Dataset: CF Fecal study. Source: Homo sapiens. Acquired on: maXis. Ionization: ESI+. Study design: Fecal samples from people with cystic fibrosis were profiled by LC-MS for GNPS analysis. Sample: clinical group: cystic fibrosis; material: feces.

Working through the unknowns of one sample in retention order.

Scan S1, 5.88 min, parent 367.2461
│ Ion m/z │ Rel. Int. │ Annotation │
│ 135.0854 │ 134 │  │
│ 144.1007 │ 253 │  │
│ 275.2009 │ 142 │ C18H27O2+ │
│ 311.2202 │ 444 │  │
│ 365.2257 │ 178 │  │
│ 367.2458 │ 999 │ C19H36NaO5+ (precursor) │
Call: [M+Na]+ of C19H36O5; a weak lead is bempedoic acid, CC(C)(CCCCCC(O)CCCCCC(C)(C)C(=O)O)C(=O)O or something close to it. Class: Fatty Acyls. A better scan would help confirm this. (p = 0.58).
Ranked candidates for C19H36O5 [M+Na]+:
  bempedoic acid, CC(C)(CCCCCC(O)CCCCCC(C)(C)C(=O)O)C(=O)O: 58%
  other: 42%

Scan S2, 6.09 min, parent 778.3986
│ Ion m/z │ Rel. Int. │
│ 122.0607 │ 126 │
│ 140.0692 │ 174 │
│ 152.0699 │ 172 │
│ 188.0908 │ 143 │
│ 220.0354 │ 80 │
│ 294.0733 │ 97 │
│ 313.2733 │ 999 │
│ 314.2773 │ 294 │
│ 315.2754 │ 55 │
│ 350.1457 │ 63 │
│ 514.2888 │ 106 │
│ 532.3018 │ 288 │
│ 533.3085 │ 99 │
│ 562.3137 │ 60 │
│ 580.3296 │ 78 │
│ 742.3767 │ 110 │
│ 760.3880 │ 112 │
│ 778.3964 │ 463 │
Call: Losses from the precursor: H2O to 760.3880, 2 H2O to 742.3767. Low-mass fragments fit 122.0607 C7H8NO+.

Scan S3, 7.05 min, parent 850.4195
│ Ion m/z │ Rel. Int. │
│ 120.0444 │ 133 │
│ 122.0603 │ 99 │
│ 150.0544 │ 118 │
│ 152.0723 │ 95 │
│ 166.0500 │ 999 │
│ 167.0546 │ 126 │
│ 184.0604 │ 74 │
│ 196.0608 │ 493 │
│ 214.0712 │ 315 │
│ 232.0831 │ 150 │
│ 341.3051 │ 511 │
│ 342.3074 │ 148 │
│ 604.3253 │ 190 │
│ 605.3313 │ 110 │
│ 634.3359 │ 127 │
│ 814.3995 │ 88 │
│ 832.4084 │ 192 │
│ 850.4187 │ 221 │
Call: Losses from the precursor: H2O to 832.4084. Low-mass fragments fit 122.0603 C7H8NO+.

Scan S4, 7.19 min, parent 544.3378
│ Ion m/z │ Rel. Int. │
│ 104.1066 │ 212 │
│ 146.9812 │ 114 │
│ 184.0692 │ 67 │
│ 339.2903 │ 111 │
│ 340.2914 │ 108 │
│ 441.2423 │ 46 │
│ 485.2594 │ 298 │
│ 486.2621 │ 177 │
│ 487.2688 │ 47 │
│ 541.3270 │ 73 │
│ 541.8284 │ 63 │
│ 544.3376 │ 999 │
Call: Ion formula C26H52NNaO7P+; adduct and structure open.

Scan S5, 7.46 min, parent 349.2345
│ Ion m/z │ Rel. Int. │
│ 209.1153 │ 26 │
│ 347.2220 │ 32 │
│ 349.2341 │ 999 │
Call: Tentative composition C19H34NaO4+. This ion alone may not settle the call.

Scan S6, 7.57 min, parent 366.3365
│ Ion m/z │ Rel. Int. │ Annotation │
│ 95.0853 │ 55 │ C7H11+ │
│ 133.1016 │ 50 │ C10H13+ │
│ 245.2198 │ 76 │  │
│ 307.2643 │ 299 │ C20H35O2+ │
│ 308.2675 │ 89 │  │
│ 366.3367 │ 999 │ C23H44NO2+ (precursor) │
Call: Tentative composition C23H44NO2+. (p = 0.84)

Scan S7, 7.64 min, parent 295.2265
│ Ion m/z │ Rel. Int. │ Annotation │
│ 95.0474 │ 61 │  │
│ 105.0719 │ 65 │  │
│ 109.1010 │ 70 │ C8H13+ │
│ 131.0833 │ 56 │  │
│ 147.1172 │ 86 │ C11H15+ │
│ 149.1334 │ 65 │  │
│ 151.1123 │ 127 │ C10H15O+ │
│ 161.1315 │ 85 │ C12H17+ │
│ 171.1141 │ 66 │  │
│ 221.1525 │ 54 │ C14H21O2+ │
│ 231.2102 │ 61 │ C17H27+ │
│ 241.1941 │ 104 │ C18H25+ │
│ 247.2448 │ 51 │  │
│ 249.2189 │ 75 │  │
│ 259.2047 │ 89 │ C18H27O+ │
│ 265.2495 │ 65 │  │
│ 277.2157 │ 999 │ C18H29O2+ │
│ 278.2194 │ 148 │  │
Call: A weak lead: FA 18:3;O, C18H30O3, [M+H]+. (p = 0.57)

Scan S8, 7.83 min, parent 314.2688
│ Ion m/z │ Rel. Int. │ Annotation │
│ 132.1021 │ 999 │  │
│ 133.1050 │ 85 │  │
│ 136.9361 │ 91 │  │
│ 161.1300 │ 61 │  │
│ 165.1691 │ 70 │  │
│ 183.1727 │ 158 │  │
│ 253.2546 │ 51 │  │
│ 268.2613 │ 279 │ C17H34NO+ │
│ 269.2665 │ 145 │  │
│ 279.2325 │ 87 │ C18H31O2+ │
│ 279.2744 │ 51 │  │
│ 314.2657 │ 176 │ C18H36NO3+ (precursor) │
Call: Tentative composition C18H36NO3+. This ion alone may not settle the call. (p = 0.62)

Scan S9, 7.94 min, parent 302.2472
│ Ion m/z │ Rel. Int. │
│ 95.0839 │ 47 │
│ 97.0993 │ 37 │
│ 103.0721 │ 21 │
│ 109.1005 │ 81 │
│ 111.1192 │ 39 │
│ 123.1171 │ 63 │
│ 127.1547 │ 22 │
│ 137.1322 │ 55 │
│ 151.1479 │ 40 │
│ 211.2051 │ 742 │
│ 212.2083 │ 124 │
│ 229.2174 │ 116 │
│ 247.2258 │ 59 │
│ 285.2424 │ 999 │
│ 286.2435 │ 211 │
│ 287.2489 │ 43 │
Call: Low-mass fragments fit 137.1322 C10H17+, 123.1171 C9H15+, 109.1005 C8H13+.

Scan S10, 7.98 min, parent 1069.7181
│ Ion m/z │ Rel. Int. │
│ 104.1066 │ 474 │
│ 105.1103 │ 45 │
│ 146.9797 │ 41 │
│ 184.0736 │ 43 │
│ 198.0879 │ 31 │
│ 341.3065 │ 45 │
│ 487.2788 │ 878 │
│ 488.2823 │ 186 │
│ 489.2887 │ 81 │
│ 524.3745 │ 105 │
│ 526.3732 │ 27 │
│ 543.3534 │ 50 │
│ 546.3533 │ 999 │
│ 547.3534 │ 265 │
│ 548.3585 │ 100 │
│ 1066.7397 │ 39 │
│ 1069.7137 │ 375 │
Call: Ion formula C52H108N2NaO14P2+; adduct and structure open.

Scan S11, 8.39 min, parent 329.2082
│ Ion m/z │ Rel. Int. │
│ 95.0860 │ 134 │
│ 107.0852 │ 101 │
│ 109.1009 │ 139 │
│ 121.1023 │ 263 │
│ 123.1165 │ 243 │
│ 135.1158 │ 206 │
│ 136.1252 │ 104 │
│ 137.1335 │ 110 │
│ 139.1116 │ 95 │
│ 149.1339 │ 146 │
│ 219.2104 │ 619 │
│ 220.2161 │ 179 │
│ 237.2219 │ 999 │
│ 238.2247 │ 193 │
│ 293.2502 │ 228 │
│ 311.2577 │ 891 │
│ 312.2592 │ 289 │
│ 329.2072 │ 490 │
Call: Low-mass fragments fit 135.1158 C10H15+, 123.1165 C9H15+, 109.1009 C8H13+, 107.0852 C8H11+, 95.0860 C7H11+.

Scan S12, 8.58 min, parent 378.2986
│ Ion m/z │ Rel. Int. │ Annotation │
│ 91.0540 │ 217 │ C7H7+ │
│ 105.0695 │ 198 │ C8H9+ │
│ 107.0856 │ 322 │ C8H11+ │
│ 117.0681 │ 226 │  │
│ 118.0876 │ 437 │  │
│ 119.0851 │ 297 │ C9H11+ │
│ 131.0849 │ 229 │ C10H11+ │
│ 147.1172 │ 534 │ C11H15+ │
│ 149.1012 │ 185 │  │
│ 157.1020 │ 226 │  │
│ 171.1153 │ 187 │  │
│ 175.1473 │ 268 │ C13H19+ │
│ 189.1257 │ 201 │  │
│ 203.1782 │ 206 │ C15H23+ │
│ 245.2233 │ 194 │  │
│ 269.2239 │ 492 │  │
│ 287.2360 │ 999 │ C20H31O+ │
│ 361.2716 │ 215 │ C23H37O3+ │
Call: Tentative composition C23H40NO3+. (p = 0.84)

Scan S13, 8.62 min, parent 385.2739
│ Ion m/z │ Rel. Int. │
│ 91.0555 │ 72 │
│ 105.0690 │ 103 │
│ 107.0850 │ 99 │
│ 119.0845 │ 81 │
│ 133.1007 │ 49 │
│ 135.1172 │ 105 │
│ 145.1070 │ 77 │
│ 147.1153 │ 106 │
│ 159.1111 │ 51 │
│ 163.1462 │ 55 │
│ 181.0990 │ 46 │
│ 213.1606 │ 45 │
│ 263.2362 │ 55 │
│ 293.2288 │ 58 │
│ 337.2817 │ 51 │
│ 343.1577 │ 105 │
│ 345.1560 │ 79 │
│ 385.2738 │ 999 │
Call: Tentative composition C25H37O3+. A better scan would help confirm this.

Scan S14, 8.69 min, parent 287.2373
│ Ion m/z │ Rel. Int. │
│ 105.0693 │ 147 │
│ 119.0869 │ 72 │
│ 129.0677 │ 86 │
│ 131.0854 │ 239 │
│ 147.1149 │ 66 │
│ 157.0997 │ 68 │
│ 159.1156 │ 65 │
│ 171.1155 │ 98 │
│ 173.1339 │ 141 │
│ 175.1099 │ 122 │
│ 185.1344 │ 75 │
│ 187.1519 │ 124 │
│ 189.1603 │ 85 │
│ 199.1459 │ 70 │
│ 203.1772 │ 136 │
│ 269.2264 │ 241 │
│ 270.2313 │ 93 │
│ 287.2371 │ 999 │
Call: Ion formula C20H31O+; adduct and structure open. Possibly formed in the source.

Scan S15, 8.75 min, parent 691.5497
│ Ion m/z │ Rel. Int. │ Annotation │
│ 95.0847 │ 112 │ C7H11+ │
│ 119.0862 │ 94 │ C9H11+ │
│ 121.1020 │ 147 │ C9H13+ │
│ 123.1166 │ 99 │ C9H15+ │
│ 135.1205 │ 86 │  │
│ 147.1133 │ 123 │  │
│ 149.1304 │ 67 │  │
│ 175.1481 │ 70 │ C13H19+ │
│ 207.1771 │ 69 │  │
│ 245.2268 │ 132 │ C18H29+ │
│ 246.2313 │ 95 │  │
│ 263.2365 │ 401 │ C18H31O+ │
│ 264.2368 │ 99 │  │
│ 337.2723 │ 399 │ C21H37O3+ │
│ 338.2753 │ 183 │  │
│ 600.5097 │ 84 │ C39H68O4+• │
│ 673.5461 │ 71 │  │
│ 691.5513 │ 999 │ C42H75O7+ (precursor) │
Call: C42H75O7+; most likely C42H74O7 as [M+H]+. No structure assigned. (p = 0.76).
Ranked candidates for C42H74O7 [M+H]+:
  CCCCCC=CCC=CCCCCCCCC(=O)OCC(CO)OC(CO)COC(=O)CCCCCCCC=CCC=CCCCCC: 6%
  other: 94%
